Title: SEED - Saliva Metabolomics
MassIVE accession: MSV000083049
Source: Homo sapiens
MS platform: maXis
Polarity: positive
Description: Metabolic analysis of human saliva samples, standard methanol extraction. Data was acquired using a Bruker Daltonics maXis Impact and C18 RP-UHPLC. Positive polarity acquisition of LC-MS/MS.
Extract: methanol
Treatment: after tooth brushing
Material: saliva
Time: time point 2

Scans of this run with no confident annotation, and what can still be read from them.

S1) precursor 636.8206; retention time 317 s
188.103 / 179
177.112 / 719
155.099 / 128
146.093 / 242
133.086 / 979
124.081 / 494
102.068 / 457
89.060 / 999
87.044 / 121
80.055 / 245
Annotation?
Low-mass fragments fit 89.060 C4H9O2+, 87.044 C4H7O2+. No formula scored well. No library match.

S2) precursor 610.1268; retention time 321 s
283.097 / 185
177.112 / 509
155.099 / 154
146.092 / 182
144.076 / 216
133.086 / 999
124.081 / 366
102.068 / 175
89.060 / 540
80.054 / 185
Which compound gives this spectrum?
Low-mass fragments fit 89.060 C4H9O2+. No formula scored well. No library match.

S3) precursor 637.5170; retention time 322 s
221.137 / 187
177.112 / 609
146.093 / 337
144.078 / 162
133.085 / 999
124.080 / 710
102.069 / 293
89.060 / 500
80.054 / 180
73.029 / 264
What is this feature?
Low-mass fragments fit 89.060 C4H9O2+, 73.029 C3H5O2+. No formula scored well. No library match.

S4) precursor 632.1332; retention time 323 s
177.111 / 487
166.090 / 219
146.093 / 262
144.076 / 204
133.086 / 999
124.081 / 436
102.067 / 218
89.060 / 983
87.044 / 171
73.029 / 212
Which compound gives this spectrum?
Low-mass fragments fit 89.060 C4H9O2+, 87.044 C4H7O2+, 73.029 C3H5O2+. No formula scored well. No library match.

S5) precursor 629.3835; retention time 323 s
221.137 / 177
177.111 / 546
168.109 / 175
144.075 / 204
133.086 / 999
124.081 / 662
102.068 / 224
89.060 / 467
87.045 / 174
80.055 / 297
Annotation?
Low-mass fragments fit 89.060 C4H9O2+, 87.045 C4H7O2+. No formula scored well. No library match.

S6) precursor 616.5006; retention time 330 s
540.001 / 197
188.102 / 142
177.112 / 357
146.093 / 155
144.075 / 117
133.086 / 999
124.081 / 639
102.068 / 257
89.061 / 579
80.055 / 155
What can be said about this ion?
Low-mass fragments fit 89.061 C4H9O2+. No formula scored well. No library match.

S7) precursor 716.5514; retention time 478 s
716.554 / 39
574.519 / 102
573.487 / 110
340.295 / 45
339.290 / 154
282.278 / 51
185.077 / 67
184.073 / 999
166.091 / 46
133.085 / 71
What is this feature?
Ion formula probably C40H79NO7P+. Class: Glycerophospholipids.
Fragment ions: 184.073 C5H15NO4P+ | 282.278 C18H36NO+ | 339.290 C21H39O3+ | 716.554 C40H79NO7P+ (precursor)

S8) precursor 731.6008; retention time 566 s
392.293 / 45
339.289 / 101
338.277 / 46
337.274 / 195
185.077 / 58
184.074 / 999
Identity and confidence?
Ion formula probably C41H84N2O6P+. This ion alone may not settle the call.
Fragment ions: 184.074 C5H15NO4P+

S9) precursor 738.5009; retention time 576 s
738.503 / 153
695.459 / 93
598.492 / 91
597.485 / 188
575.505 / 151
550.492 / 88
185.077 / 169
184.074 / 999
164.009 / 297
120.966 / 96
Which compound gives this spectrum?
Ion formula probably C39H74NNaO8P+.
Fragment ions: 164.009 C2H8NNaO4P+ | 597.485 C37H66NaO4+ | 695.459 C37H69NaO8P+ (loss of C2H5N) | 738.503 C39H74NNaO8P+ (precursor)
